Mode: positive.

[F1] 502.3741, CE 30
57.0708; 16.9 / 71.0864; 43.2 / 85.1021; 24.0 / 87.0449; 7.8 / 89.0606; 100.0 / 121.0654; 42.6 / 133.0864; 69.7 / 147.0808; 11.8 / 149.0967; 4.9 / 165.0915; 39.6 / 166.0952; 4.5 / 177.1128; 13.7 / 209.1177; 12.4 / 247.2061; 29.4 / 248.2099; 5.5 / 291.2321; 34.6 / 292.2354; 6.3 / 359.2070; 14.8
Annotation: [M+NH4]+ of C27H48O7; a weak lead is CCCCCCCCCc1ccc(OCCOCCOCCOCCOCCOCCO)cc1 or something close to it. Class: Benzene and substituted derivatives. Confidence 0.51. RT = 672 s.
Peak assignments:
- m/z 57.0708 C4H9+
- m/z 71.0864 C5H11+
- m/z 85.1021 C6H13+
- m/z 87.0449 C4H7O2+
- m/z 121.0654 C8H9O+
- m/z 147.0808 C10H11O+
- m/z 149.0967 C10H13O+
- m/z 165.0915 C10H13O2+
- m/z 209.1177 C12H17O3+
- m/z 247.2061 C17H27O+
- m/z 359.2070 C18H31O7+
Structure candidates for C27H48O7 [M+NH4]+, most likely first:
- CCCCCCC(C)(C)c1ccc(OCCOCCOCCOCCOCCOCCO)cc1, p=0.21
- CCCCCCCCCc1ccc(OCCOCCOCCOCCOCCOCCO)cc1, p=0.14
- not listed, p=0.65

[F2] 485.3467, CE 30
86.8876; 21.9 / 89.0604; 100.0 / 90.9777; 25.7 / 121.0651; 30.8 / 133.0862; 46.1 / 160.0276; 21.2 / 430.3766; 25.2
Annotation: [M+H]+ of C27H48O7; a weak lead is CCCCCCCCCc1ccc(OCCOCCOCCOCCOCCOCCO)cc1 or something close to it. Another ion of the same compound would help confirm this. Confidence 0.51. RT = 674 s.
Peak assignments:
- m/z 121.0651 C8H9O+

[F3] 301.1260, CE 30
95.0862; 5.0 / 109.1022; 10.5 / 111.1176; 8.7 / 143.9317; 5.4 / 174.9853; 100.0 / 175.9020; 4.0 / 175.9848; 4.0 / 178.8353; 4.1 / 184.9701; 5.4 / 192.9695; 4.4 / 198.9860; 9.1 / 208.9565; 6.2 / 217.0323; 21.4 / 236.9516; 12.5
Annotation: Formula candidates: C18H21O2S+ 0.24; C12H22NaO7+ 0.13. RT = 668 s

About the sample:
Organism listed for the study: Reticulitermes speratus
MS platform: Q Exactive
Sample: tissue: Primary king midgut content; isolate: PKMC_MT548; organism: Reticulitermes speratus
